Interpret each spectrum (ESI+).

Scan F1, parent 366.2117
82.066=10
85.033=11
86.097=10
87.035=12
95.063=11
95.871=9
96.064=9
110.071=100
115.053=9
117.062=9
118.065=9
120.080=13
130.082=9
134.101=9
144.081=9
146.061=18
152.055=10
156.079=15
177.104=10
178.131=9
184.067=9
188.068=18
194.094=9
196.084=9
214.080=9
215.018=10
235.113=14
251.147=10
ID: Low-mass fragments fit 144.081 C10H10N+, 120.080 C8H10N+, 118.065 C8H8N+, 86.097 C5H12N+, 82.066 C5H8N+. Retention time: 137 s.

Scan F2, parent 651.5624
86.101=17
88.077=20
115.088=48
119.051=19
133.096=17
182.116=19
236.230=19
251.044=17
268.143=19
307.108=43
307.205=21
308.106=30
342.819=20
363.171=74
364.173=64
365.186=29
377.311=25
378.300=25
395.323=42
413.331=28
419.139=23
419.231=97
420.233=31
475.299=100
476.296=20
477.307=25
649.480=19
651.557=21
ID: Low-mass fragments fit 88.077 C4H10NO+. Retention time: 623 s.

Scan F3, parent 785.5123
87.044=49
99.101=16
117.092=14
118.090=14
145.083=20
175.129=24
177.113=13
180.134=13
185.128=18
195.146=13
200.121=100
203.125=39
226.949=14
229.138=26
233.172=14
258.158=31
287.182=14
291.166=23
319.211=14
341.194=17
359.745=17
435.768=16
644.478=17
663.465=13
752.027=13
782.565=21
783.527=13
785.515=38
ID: Low-mass fragments fit 117.092 C6H13O2+, 87.044 C4H7O2+. Retention time: 625 s.

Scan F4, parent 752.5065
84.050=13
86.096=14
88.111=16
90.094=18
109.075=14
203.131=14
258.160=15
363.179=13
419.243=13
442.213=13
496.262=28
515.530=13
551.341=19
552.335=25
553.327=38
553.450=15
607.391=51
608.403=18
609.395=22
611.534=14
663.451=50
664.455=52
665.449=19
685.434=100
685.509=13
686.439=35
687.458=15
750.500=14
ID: Low-mass fragments fit 88.111 C5H14N+, 86.096 C5H12N+. Retention time: 782 s.

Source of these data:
Organism listed for the study: Homo sapiens
Mass spectrometer: maXis
Preparation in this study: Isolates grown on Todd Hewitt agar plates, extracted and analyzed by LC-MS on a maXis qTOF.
Medium: Todd Hewitt agar
Material: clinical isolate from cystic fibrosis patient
Title: CF Strains Todd Hewitt Agar
Keywords: Cystic fibrosis, bacterial isolates
MassIVE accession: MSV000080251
